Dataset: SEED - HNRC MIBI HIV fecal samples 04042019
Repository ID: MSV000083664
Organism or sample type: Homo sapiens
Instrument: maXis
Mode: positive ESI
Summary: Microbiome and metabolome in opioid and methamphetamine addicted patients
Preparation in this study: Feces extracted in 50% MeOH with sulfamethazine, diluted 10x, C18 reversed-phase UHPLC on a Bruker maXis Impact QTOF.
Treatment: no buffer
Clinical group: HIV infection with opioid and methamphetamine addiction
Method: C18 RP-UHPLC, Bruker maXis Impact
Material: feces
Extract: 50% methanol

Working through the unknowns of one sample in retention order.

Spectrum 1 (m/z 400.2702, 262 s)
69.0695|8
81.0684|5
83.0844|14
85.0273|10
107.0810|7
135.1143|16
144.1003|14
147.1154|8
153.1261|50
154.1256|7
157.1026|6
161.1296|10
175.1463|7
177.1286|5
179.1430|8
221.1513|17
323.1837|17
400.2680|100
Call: By mass alone: 83.0844 C6H11+, 69.0695 C5H9+. Formula: undetermined. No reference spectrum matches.

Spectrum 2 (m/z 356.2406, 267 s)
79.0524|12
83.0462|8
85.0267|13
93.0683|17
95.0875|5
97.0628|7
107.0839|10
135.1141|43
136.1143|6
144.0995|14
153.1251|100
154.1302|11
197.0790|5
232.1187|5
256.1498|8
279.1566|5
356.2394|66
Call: Ion C19H34NO5+, likely [M+H]+ of C19H33NO5; structure open.
Peaks:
- m/z 79.0524 C6H7+
- m/z 85.0267 C4H5O2+
- m/z 93.0683 C7H9+
- m/z 97.0628 C6H9O+
- m/z 107.0839 C8H11+
- m/z 135.1141 C10H15+
- m/z 144.0995 C7H14NO2+
- m/z 153.1251 C10H17O+
- m/z 197.0790 C10H13O4+
- m/z 256.1498 C13H22NO4+
- m/z 279.1566 C16H23O4+ loss of C3H11NO
- m/z 356.2394 C19H34NO5+ (precursor)

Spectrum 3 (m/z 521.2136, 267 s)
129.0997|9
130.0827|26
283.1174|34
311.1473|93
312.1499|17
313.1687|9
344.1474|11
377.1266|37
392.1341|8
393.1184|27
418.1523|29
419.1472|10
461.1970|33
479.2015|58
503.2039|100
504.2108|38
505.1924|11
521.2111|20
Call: Neutral losses: H2O to 503.2039, C2H2O to 479.2015. Ranked ion formulas (unconfirmed): C18H37N2O15+, score 0.15. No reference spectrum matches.

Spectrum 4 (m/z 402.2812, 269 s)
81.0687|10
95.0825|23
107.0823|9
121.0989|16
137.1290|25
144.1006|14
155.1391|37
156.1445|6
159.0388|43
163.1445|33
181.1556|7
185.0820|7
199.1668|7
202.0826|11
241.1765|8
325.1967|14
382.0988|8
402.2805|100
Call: Ion C21H40NO6+, likely [M+H]+ of C21H39NO6; structure open.

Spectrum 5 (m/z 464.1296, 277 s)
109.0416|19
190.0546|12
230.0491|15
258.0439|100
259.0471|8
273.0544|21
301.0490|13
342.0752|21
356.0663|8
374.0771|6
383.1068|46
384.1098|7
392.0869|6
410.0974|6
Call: Ranked ion formulas (unconfirmed): C21H26N3O5S2+, score 0.15. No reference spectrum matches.

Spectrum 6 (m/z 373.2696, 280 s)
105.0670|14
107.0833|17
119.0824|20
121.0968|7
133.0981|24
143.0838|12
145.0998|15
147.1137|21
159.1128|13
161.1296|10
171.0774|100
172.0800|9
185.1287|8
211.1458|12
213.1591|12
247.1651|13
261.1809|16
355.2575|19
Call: Tentative composition C24H37O3+. Class: Steroids and steroid derivatives.
Peaks:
- m/z 105.0670 C8H9+
- m/z 107.0833 C8H11+
- m/z 119.0824 C9H11+
- m/z 133.0981 C10H13+
- m/z 143.0838 C11H11+
- m/z 145.0998 C11H13+
- m/z 147.1137 C11H15+
- m/z 161.1296 C12H17+
- m/z 171.0774 C12H11O+
- m/z 185.1287 C14H17+
- m/z 211.1458 C16H19+
- m/z 213.1591 C16H21+
- m/z 247.1651 C16H23O2+
- m/z 261.1809 C17H25O2+
- m/z 355.2575 C24H35O2+ loss of H2O

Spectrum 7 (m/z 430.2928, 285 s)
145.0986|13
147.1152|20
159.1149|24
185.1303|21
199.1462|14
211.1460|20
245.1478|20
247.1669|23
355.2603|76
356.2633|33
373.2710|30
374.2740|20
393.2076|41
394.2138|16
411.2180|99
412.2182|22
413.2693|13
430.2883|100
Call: The ion is C26H40NO4+. Class: Steroids and steroid derivatives. This scan alone may not settle the call.
Peaks:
- m/z 145.0986 C11H13+
- m/z 147.1152 C11H15+
- m/z 159.1149 C12H15+
- m/z 185.1303 C14H17+
- m/z 199.1462 C15H19+
- m/z 211.1460 C16H19+
- m/z 247.1669 C16H23O2+
- m/z 355.2603 C24H35O2+ loss of C2H5NO2
- m/z 373.2710 C24H37O3+ loss of C2H3NO
- m/z 430.2883 C26H40NO4+ (precursor)

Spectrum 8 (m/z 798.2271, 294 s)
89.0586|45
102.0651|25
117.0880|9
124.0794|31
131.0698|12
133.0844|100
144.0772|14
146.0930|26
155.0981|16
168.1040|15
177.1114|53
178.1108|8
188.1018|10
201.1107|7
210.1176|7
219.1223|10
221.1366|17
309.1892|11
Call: By mass alone: 89.0586 C4H9O2+. Formula: undetermined. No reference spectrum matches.

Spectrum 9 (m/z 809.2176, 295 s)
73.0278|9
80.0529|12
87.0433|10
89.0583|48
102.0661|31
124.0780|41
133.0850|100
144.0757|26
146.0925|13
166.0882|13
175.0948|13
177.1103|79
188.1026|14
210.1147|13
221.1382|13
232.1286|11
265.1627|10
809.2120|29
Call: By mass alone: 89.0583 C4H9O2+, 87.0433 C4H7O2+, 73.0278 C3H5O2+. Formula: undetermined. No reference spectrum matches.

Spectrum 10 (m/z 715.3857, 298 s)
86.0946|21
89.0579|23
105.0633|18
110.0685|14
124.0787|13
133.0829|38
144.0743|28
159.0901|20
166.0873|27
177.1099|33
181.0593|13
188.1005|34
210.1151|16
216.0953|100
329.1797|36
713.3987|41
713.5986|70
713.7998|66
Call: By mass alone: 105.0633 C3H9N2O2+, 89.0579 C4H9O2+, 86.0946 C5H12N+. Formula: undetermined. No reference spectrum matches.

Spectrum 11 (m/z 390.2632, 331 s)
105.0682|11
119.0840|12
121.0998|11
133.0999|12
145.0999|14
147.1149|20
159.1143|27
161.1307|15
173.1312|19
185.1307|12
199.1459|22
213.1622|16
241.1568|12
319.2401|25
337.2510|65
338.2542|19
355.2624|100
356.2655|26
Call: Tentative composition C23H36NO4+. This scan alone may not settle the call. Much of the strong signal is not assigned to this ion.

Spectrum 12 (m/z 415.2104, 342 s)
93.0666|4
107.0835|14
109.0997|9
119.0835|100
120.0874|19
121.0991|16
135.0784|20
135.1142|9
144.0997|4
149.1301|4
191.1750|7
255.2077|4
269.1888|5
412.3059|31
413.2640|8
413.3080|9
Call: Tentative composition C24H31O6+.
Peaks:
- m/z 107.0835 C8H11+
- m/z 109.0997 C8H13+
- m/z 119.0835 C9H11+
- m/z 121.0991 C9H13+
- m/z 135.0784 C9H11O+
- m/z 135.1142 C10H15+
- m/z 149.1301 C11H17+
- m/z 255.2077 C19H27+
- m/z 269.1888 C19H25O+

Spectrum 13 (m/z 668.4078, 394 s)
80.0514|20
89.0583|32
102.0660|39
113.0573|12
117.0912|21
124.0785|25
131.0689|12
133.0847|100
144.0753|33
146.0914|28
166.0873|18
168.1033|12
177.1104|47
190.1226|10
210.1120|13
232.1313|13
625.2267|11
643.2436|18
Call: By mass alone: 89.0583 C4H9O2+. Formula: undetermined. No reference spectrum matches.

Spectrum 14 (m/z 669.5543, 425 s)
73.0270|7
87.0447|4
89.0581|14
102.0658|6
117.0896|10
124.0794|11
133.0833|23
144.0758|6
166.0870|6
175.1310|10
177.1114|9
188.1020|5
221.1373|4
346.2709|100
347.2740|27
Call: Tentative composition C40H74N2NaO4+. This scan alone may not settle the call.
Peaks:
- m/z 73.0270 C3H5O2+
- m/z 87.0447 C4H7O2+
- m/z 117.0896 C6H13O2+
- m/z 144.0758 C8H11NNa+
- m/z 175.1310 C9H19O3+
- m/z 188.1020 C10H15NNaO+

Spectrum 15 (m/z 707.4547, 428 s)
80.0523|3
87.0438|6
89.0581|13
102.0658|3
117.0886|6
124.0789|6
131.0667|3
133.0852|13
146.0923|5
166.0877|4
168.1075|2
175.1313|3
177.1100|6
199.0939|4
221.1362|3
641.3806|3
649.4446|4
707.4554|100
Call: By mass alone: 89.0581 C4H9O2+, 87.0438 C4H7O2+. Formula: undetermined. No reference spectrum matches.

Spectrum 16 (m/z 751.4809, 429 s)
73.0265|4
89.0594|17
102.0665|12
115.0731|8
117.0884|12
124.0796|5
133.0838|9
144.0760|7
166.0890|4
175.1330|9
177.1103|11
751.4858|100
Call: By mass alone: 89.0594 C4H9O2+, 73.0265 C3H5O2+. Formula: undetermined. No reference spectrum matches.

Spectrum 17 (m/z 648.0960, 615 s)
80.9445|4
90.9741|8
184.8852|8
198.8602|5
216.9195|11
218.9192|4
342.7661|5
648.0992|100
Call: Reads as inorganic or metal-containing ion. This scan alone may not settle the call.
